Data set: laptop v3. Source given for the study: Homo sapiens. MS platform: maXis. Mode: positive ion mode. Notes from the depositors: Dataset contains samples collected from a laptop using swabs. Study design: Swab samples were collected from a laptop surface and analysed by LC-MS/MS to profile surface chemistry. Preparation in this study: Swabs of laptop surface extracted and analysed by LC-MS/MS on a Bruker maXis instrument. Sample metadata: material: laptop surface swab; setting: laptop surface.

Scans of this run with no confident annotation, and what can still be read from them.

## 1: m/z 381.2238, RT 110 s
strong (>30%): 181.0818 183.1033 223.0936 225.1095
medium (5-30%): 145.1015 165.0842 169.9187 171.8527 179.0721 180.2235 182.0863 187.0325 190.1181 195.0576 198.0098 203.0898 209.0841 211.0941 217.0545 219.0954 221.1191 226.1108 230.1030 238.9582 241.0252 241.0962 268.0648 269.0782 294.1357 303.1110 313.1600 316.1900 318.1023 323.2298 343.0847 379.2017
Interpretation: Losses from the precursor: C5H8 to 313.1600. By mass alone: 145.1015 C11H13+.

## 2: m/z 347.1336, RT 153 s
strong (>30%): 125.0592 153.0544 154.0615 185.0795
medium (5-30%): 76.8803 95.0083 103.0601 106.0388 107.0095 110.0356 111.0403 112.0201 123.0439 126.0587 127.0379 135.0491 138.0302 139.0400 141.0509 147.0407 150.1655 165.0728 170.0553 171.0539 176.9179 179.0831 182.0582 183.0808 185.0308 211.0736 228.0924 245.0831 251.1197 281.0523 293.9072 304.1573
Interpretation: Ion C15H23O9+, likely [M+H]+ of C15H22O9; structure open. (p = 0.78).
Peaks:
  110.0356 C6H6O2+•
  123.0439 C7H7O2+
  125.0592 C7H9O2+
  127.0379 C6H7O3+
  138.0302 C7H6O3+•
  153.0544 C8H9O3+
  154.0615 C8H10O3+•
  183.0808 C13H11O+

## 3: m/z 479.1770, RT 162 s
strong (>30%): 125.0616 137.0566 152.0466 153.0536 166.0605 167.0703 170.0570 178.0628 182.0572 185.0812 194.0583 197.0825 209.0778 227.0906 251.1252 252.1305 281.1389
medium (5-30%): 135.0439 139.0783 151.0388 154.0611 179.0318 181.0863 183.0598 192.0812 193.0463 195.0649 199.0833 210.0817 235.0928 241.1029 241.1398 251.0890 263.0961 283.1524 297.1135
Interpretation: Tentatively COc1cc(OC2OC(COC3OCC(O)C(O)C3O)C(O)C(O)C2O)cc(OC)c1OC or a related isomer (C20H30O13, [M+H]+).

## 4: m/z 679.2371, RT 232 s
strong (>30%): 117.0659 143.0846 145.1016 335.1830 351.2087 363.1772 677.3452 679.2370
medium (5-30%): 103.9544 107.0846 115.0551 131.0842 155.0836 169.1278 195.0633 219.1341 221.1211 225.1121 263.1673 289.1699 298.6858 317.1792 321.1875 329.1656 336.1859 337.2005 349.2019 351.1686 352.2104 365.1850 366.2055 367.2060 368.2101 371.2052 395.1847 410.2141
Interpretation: Ion formula probably C34H40NaO13+. Another ion of the same compound would help confirm this. (p = 0.75).
Peaks:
  107.0846 C8H11+
  115.0551 C9H7+
  143.0846 C11H11+
  145.1016 C11H13+
  195.0633 C8H12NaO4+
  219.1341 C12H20NaO2+
  225.1121 C12H17O4+
  349.2019 C20H29O5+
  363.1772 C18H28NaO6+
  365.1850 C25H26NaO+
  366.2055 C20H30O6+•
  367.2060 C27H27O+
  368.2101 C25H29NaO+•
  679.2370 C34H40NaO13+ precursor

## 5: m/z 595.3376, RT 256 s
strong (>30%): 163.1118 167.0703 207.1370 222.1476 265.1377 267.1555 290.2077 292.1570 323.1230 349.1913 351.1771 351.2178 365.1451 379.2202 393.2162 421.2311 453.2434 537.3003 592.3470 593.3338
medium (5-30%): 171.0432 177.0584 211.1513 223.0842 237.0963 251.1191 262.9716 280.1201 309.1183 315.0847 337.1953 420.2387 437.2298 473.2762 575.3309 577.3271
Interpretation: Losses from the precursor: H2O to 577.3271, HF to 575.3309.

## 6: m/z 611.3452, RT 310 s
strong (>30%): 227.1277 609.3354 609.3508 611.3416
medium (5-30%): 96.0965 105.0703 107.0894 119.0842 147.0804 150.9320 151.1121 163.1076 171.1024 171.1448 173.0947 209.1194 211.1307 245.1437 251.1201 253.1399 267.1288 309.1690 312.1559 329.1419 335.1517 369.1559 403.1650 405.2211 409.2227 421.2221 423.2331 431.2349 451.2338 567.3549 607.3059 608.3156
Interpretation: Losses from the precursor: CO2 to 567.3549. By mass alone: 171.1024 C9H15O3+, 163.1076 C6H15N2O3+, 151.1121 C10H15O+, 105.0703 C8H9+.

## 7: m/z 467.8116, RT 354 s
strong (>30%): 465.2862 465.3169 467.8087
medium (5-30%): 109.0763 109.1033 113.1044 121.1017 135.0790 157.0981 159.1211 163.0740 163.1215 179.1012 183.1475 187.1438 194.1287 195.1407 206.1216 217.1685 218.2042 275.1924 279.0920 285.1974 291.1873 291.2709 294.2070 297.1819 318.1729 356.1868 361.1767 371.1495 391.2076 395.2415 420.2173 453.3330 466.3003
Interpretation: By mass alone: 121.1017 C9H13+, 109.0763 C6H9N2+.

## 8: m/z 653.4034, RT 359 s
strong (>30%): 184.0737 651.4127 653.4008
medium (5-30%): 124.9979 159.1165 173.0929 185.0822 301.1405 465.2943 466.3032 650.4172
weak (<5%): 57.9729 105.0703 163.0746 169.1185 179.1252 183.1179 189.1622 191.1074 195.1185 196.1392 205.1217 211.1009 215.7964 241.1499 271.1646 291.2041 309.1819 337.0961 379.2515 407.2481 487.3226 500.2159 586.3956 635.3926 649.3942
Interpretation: By mass alone: 159.1165 C12H15+, 105.0703 C8H9+.

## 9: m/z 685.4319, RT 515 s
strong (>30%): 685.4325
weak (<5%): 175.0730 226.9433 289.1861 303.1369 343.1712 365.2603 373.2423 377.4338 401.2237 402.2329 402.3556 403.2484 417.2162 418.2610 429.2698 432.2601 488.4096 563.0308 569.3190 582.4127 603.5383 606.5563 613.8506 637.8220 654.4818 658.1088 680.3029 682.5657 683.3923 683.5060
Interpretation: Ion formula probably C42H63NaO4P+. Another ion of the same compound would help confirm this.

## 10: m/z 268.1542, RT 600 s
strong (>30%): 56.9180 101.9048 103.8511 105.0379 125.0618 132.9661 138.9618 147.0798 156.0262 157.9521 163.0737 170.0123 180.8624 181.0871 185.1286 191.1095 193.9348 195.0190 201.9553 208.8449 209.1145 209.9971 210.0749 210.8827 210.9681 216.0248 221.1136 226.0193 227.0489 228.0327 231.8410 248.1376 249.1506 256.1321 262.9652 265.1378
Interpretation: Ion formula probably C14H22NO4+.
